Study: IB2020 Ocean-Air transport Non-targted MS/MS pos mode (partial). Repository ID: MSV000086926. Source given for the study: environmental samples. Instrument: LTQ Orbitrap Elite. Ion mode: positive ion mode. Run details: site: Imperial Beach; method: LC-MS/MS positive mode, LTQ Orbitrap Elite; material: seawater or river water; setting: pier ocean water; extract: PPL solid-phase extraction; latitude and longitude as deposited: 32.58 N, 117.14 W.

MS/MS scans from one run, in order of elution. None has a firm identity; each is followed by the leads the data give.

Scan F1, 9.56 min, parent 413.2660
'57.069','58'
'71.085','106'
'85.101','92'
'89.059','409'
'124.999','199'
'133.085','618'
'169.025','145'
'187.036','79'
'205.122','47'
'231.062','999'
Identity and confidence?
[M+H]+ of C19H41O7P; a weak lead is 2-[2-(2-tridecoxyethoxy)ethoxy]ethyl dihydrogen phosphate, CCCCCCCCCCCCCOCCOCCOCCOP(=O)(O)O or something close to it. Likely class: Organic phosphoric acids and derivatives.
Peak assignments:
- 231.062 C6H16O7P+
- 205.122 C13H17O2+
- 187.036 C4H12O6P+
- 169.025 C4H10O5P+
- 133.085 C6H13O3+
- 124.999 C2H6O4P+
- 89.059 C4H9O2+
- 85.101 C6H13+
- 71.085 C5H11+
- 57.069 C4H9+
Structure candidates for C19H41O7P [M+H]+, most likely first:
- 2-[2-(2-tridecoxyethoxy)ethoxy]ethyl dihydrogen phosphate, CCCCCCCCCCCCCOCCOCCOCCOP(=O)(O)O, p=37%
- CC(C)CCCCCCCCCCOCCOCCOCCOP(=O)(O)O, p=23%
- CCCCCCCCCCCCCOP(=O)(O)OCCOCCOCCO, p=3%
- none of these, p=37%

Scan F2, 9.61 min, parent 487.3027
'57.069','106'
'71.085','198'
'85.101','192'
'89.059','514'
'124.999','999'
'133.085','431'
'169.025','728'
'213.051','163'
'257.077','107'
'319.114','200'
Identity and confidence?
[M+H]+ of C22H47O9P; a weak lead is CCCCCCCCCCCCOCCOCCOCCOCCOCCOP(=O)(O)O or something close to it. Likely class: Organic phosphoric acids and derivatives.
Peak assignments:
- 319.114 C10H24O9P+
- 257.077 C8H18O7P+
- 213.051 C6H14O6P+
- 169.025 C4H10O5P+
- 133.085 C6H13O3+
- 124.999 C2H6O4P+
- 89.059 C4H9O2+
- 85.101 C6H13+
- 71.085 C5H11+
- 57.069 C4H9+
Structure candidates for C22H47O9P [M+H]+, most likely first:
- CCCCCCCCCCCCOCCOCCOCCOCCOCCOP(=O)(O)O, p=66%
- none of these, p=34%

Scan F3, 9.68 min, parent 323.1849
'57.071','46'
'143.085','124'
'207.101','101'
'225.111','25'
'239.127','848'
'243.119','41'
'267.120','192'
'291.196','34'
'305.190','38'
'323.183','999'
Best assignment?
C18H27O5+; most likely C18H26O5 as [M+H]+. No structure assigned. This scan alone may not settle the call.
Peak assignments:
- 323.183 C18H27O5+ precursor
- 239.127 C13H19O4+ loss of C5H8O
- 207.101 C12H15O3+
- 143.085 C11H11+

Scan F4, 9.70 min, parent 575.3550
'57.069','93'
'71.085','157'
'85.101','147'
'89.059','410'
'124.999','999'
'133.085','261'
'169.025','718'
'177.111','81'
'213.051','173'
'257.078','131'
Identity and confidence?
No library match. Candidate ion formulas, none certain: C31H52NaO8+ 0.33. Fragments with one fitting formula: 133.085 C6H13O3+, 89.059 C4H9O2+, 85.101 C6H13+, 71.085 C5H11+, 57.069 C4H9+. Commonly read as 133.085 (polyethylene glycol unit), 89.059 (polyethylene glycol unit), though other structures fit.

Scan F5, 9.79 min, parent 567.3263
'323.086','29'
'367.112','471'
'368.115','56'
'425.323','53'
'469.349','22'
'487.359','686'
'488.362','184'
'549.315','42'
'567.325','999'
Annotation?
Best ion formula, uncertain: C25H53NaO10P+.
Peak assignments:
- 567.325 C25H53NaO10P+ precursor
- 549.315 C25H51NaO9P+ loss of H2O
- 487.359 C25H52NaO7+ loss of HPO3
- 425.323 C23H46NaO5+
- 367.112 C12H25NaO9P+
- 323.086 C10H21NaO8P+
Structure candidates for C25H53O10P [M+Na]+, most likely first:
- CCCCCCCCCCCCCOCCOCCOCCOCCOCCOCCOP(=O)(O)O, p=33%
- CC(C)CCCCCCCCCCOCCOCCOCCOCCOCCOCCOP(=O)(O)O, p=5%
- none of these, p=62%

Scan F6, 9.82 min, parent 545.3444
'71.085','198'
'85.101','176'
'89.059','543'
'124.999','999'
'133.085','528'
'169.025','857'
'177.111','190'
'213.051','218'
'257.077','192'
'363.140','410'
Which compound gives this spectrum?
[M+H]+ of C25H53O10P; a weak lead is CCCCCCCCCCCCCOCCOCCOCCOCCOCCOCCOP(=O)(O)O or something close to it. Likely class: Organic phosphoric acids and derivatives.
Peak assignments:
- 363.140 C12H28O10P+
- 257.077 C8H18O7P+
- 213.051 C6H14O6P+
- 177.111 C8H17O4+
- 169.025 C4H10O5P+
- 133.085 C6H13O3+
- 124.999 C2H6O4P+
- 89.059 C4H9O2+
- 85.101 C6H13+
- 71.085 C5H11+
Structure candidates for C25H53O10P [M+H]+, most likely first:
- CCCCCCCCCCCCCOCCOCCOCCOCCOCCOCCOP(=O)(O)O, p=18%
- CC(C)CCCCCCCCCCOCCOCCOCCOCCOCCOCCOP(=O)(O)O, p=8%
- none of these, p=74%

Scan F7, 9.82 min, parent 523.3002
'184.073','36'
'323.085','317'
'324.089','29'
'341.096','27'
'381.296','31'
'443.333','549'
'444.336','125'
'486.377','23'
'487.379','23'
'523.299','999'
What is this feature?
C23H49NaO9P+; most likely C23H49O9P as [M+Na]+. No structure assigned.
Peak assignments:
- 523.299 C23H49NaO9P+ precursor
- 443.333 C23H48NaO6+ loss of HPO3
- 381.296 C21H42NaO4+
- 341.096 C10H23NaO9P+
- 323.085 C10H21NaO8P+
Structure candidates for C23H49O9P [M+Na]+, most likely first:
- CCCCCCCCCCCCCOCCOCCOCCOCCOCCOP(=O)(O)O, p=32%
- CC(C)CCCCCCCCCCOCCOCCOCCOCCOCCOP(=O)(O)O (in silico), p=5%
- none of these, p=63%

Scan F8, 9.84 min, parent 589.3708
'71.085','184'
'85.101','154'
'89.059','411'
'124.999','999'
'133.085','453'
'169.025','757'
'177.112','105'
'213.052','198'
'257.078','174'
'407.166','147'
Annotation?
C27H58O11P+; most likely C27H57O11P as [M+H]+. No structure assigned. Likely class: Organic phosphoric acids and derivatives.
Peak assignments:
- 407.166 C14H32O11P+
- 257.078 C8H18O7P+
- 213.052 C6H14O6P+
- 177.112 C8H17O4+
- 169.025 C4H10O5P+
- 133.085 C6H13O3+
- 124.999 C2H6O4P+
- 89.059 C4H9O2+
- 85.101 C6H13+
- 71.085 C5H11+
Structure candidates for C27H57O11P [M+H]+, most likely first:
- CCCCCCCCCCCCCOCCOCCOCCOCCOCCOCCOCCOP(=O)(O)O (in silico), p=6%
- CC(C)CCCCCCCCCCOCCOCCOCCOCCOCCOCCOCCOP(=O)(O)O (in silico), p=4%
- none of these, p=90%

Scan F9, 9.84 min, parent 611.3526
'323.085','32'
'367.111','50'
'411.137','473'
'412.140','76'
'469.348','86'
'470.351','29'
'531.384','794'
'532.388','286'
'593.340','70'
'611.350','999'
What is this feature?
Best ion formula, uncertain: C27H57NaO11P+.
Peak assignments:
- 611.350 C27H57NaO11P+ precursor
- 593.340 C27H55NaO10P+ loss of H2O
- 531.384 C27H56NaO8+ loss of HPO3
- 469.348 C25H50NaO6+
- 411.137 C14H29NaO10P+
- 367.111 C12H25NaO9P+
- 323.085 C10H21NaO8P+
Structure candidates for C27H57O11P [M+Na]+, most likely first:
- CCCCCCCCCCCCCOCCOCCOCCOCCOCCOCCOCCOP(=O)(O)O (in silico), p=14%
- none of these, p=86%

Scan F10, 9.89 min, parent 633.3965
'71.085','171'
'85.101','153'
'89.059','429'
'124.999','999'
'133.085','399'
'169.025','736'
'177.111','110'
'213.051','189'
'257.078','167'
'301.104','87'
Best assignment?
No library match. Candidate ion formulas, none certain: C34H58NaO9+ 0.33. Fragments with one fitting formula: 133.085 C6H13O3+, 89.059 C4H9O2+, 85.101 C6H13+, 71.085 C5H11+. Commonly read as 133.085 (polyethylene glycol unit), 89.059 (polyethylene glycol unit), though other structures fit.

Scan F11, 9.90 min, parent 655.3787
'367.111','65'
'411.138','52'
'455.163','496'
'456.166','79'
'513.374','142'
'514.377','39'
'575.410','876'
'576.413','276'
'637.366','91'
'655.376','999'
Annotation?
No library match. No confident formula. Mass differences fit H2O to 637.366, HPO3 to 575.410.

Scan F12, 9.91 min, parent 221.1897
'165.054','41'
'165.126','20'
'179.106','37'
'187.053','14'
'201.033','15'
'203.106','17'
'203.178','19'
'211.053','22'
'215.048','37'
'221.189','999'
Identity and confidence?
C15H25O+; most likely C15H24O as [M+H]+. No structure assigned.

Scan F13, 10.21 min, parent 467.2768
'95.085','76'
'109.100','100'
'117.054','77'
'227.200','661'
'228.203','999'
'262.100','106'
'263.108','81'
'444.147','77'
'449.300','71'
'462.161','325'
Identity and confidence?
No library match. No confident formula. Fragments with one fitting formula: 117.054 C5H9O3+, 109.100 C8H13+, 95.085 C7H11+.

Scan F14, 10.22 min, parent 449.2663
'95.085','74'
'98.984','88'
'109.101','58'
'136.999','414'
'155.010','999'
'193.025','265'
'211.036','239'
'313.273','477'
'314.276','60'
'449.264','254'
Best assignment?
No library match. Candidate ion formulas, none certain: C22H42O7P+ 0.45. Fragments with one fitting formula: 109.101 C8H13+, 95.085 C7H11+.

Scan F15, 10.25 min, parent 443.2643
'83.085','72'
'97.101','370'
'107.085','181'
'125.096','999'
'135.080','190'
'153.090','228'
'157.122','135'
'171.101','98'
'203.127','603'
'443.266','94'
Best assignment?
C23H39O8+; most likely C23H38O8 as [M+H]+. No structure assigned.
Peak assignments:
- 443.266 C23H39O8+ precursor
- 203.127 C10H19O4+
- 171.101 C9H15O3+
- 157.122 C9H17O2+
- 153.090 C9H13O2+
- 135.080 C9H11O+
- 125.096 C8H13O+
- 107.085 C8H11+
- 97.101 C7H13+
- 83.085 C6H11+

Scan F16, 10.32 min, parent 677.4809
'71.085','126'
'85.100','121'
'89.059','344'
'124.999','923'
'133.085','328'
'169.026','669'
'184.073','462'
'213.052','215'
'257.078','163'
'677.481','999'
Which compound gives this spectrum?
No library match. No confident formula. Fragments with one fitting formula: 133.085 C6H13O3+, 89.059 C4H9O2+, 85.100 C6H13+, 71.085 C5H11+. Commonly read as 133.085 (polyethylene glycol unit), 89.059 (polyethylene glycol unit), though other structures fit.

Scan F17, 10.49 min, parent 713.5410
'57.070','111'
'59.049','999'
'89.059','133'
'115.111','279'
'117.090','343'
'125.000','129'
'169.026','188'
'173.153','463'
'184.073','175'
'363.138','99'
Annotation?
Best ion formula, uncertain: C37H77O12+. Likely class: Organooxygen compounds.
Peak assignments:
- 184.073 C9H12O4+•
- 173.153 C10H21O2+
- 117.090 C6H13O2+
- 115.111 C7H15O+
- 89.059 C4H9O2+
- 59.049 C3H7O+
- 57.070 C4H9+
Structure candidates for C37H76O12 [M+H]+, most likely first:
- CCCCOCC(C)OCC(C)OCC(C)OCC(C)OCC(C)OCC(C)OCC(C)OCC(C)OCC(C)OCC(C)OCC(C)O, p=17%
- CCCCOC(C)COC(C)COC(C)COC(C)COC(C)COC(C)COC(C)COC(C)COC(C)COC(C)COC(C)CO, p=11%
- CCCCOCCCOCCCOCCCOCCCOCCCOCCCOCCCOCCCOCCCOCCCOCCCO, p=5%
- CCCCCCCCCCCCOCCOCCOCCOCCOCCOCCOCCOCCOCC(C)OCC(C)OCC(C)O, p=3%
- none of these, p=64%

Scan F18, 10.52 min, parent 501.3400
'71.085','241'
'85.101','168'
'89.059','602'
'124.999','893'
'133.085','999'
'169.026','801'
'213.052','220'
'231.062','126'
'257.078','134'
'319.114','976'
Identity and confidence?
C25H50NaO8+; most likely C25H50O8 as [M+Na]+. No structure assigned. This ion alone may not settle the call.
Peak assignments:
- 133.085 C6H13O3+
- 89.059 C4H9O2+
- 85.101 C6H13+
- 71.085 C5H11+

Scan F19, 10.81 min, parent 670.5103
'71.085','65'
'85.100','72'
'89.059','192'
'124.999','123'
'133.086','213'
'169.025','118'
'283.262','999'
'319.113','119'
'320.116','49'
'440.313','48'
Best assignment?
[M+NH4]+ of C34H68O11; a weak lead is CCCCCCCCCCCCCCCC(=O)OCCOCCOCCOCCOCCOCCOCCOCCOCCO or something close to it. Likely class: Fatty Acyls. This scan alone may not settle the call.
Peak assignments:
- 283.262 C18H35O2+
- 133.086 C6H13O3+
- 89.059 C4H9O2+
- 85.100 C6H13+
- 71.085 C5H11+
Structure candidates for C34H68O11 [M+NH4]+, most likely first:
- CCCCCCCCCCCCCCCC(=O)OCCOCCOCCOCCOCCOCCOCCOCCOCCO, p=70%
- none of these, p=30%

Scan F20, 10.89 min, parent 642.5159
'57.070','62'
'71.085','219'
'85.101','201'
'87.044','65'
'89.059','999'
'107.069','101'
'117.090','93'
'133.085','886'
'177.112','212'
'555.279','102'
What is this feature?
[M+NH4]+ of C33H68O10; a weak lead is CCCCCCCCCCCCCCCOCCOCCOCCOCCOCCOCCOCCOCCOCCO or something close to it. Likely class: Organooxygen compounds.
Peak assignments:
- 177.112 C8H17O4+
- 133.085 C6H13O3+
- 117.090 C6H13O2+
- 107.069 C4H11O3+
- 89.059 C4H9O2+
- 87.044 C4H7O2+
- 85.101 C6H13+
- 71.085 C5H11+
- 57.070 C4H9+
Structure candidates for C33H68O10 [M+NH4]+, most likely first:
- CCCCCCCCCCCCCCCOCCOCCOCCOCCOCCOCCOCCOCCOCCO, p=56%
- none of these, p=44%

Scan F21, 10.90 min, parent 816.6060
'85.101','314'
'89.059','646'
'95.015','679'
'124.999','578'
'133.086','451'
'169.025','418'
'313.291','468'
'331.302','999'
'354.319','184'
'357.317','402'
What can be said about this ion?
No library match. No confident formula. Fragments with one fitting formula: 133.086 C6H13O3+, 89.059 C4H9O2+, 85.101 C6H13+. Commonly read as 133.086 (polyethylene glycol unit), 89.059 (polyethylene glycol unit), though other structures fit.

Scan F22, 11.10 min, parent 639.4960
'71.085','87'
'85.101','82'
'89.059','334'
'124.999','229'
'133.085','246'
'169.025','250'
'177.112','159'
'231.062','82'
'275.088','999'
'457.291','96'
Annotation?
C34H72O8P+; most likely C34H71O8P as [M+H]+. No structure assigned. Likely class: Organic phosphoric acids and derivatives.
Peak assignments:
- 457.291 C21H46O8P+
- 275.088 C8H20O8P+
- 231.062 C6H16O7P+
- 169.025 C4H10O5P+
- 124.999 C2H6O4P+
- 85.101 C6H13+
- 71.085 C5H11+
Structure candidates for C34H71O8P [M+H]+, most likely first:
- bis[2-(2-tridecoxyethoxy)ethyl] hydrogen phosphate, CCCCCCCCCCCCCOCCOCCOP(=O)(O)OCCOCCOCCCCCCCCCCCCC, p=30%
- CCCCCCCCCCCCCCCCCCCCCCCCCCOCCOCCOCCOCCOP(=O)(O)O (in silico), p=3%
- CCCCCCCCCCCCCOCCOCCOCCOCCOP(=O)(O)OCCCCCCCCCCCCC (in silico), p=3%
- none of these, p=64%

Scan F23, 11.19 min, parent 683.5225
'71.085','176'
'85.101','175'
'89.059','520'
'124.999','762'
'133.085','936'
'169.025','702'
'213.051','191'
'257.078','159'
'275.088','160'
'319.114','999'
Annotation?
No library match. Candidate ion formulas, none certain: C36H76O9P+ 0.15. Fragments with one fitting formula: 133.085 C6H13O3+, 89.059 C4H9O2+, 85.101 C6H13+, 71.085 C5H11+. Commonly read as 133.085 (polyethylene glycol unit), 89.059 (polyethylene glycol unit), though other structures fit.

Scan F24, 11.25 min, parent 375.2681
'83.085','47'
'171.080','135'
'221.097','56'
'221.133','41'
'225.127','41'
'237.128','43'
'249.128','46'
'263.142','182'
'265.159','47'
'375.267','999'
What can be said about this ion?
Best ion formula, uncertain: C27H35O+.
Peak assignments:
- 375.267 C27H35O+ precursor
- 263.142 C19H19O+
- 225.127 C16H17O+
- 171.080 C12H11O+
- 83.085 C6H11+

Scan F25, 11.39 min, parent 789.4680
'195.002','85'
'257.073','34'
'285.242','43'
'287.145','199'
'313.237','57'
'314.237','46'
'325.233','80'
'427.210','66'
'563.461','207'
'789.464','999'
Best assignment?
Best ion formula, uncertain: C42H71NaO10P+.
Peak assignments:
- 789.464 C42H71NaO10P+ precursor
- 563.461 C33H64NaO5+
- 427.210 C25H31O6+
- 325.233 C17H34NaO4+
- 313.237 C18H33O4+
- 287.145 C12H24NaO6+
- 285.242 C17H33O3+
- 195.002 C3H9NaO6P+

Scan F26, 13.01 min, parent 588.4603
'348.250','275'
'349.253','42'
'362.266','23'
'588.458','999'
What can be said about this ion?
C34H63NNaO5+; most likely C34H63NO5 as [M+Na]+. No structure assigned. Likely class: Carboxylic acids and derivatives.
Peak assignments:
- 588.458 C34H63NNaO5+ precursor
- 362.266 C20H37NNaO3+
- 348.250 C19H35NNaO3+
Structure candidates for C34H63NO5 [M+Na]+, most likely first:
- CC(C)CCCCCCCC=CCCC(=O)OC(CCCCCCCCCCCC(C)C)CC(=O)NCC(=O)O, p=30%
- CCCCCC=CCCCCCCCC(=O)OC(CCCCCCCC)CCCCCCCC(=O)NCC(=O)O, p=14%
- 2-[9-[(Z)-tetradec-9-enoyl]oxyoctadecanoylamino]acetic acid, CCCCC=CCCCCCCCC(=O)OC(CCCCCCCCC)CCCCCCCC(=O)NCC(=O)O, p=3%
- none of these, p=53%

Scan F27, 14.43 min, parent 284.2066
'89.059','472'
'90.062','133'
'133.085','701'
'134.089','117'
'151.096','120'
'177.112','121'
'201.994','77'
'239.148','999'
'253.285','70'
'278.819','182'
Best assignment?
Best ion formula, uncertain: C12H30NO6+. The call may need more than this one scan.
Peak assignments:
- 239.148 C10H23O6+ loss of C2H7N
- 151.096 C6H15O4+
- 133.085 C6H13O3+
- 89.059 C4H9O2+

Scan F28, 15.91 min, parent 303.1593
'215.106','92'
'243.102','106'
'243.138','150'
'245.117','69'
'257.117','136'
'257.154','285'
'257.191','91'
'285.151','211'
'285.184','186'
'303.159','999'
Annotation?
Best ion formula, uncertain: C18H23O4+.
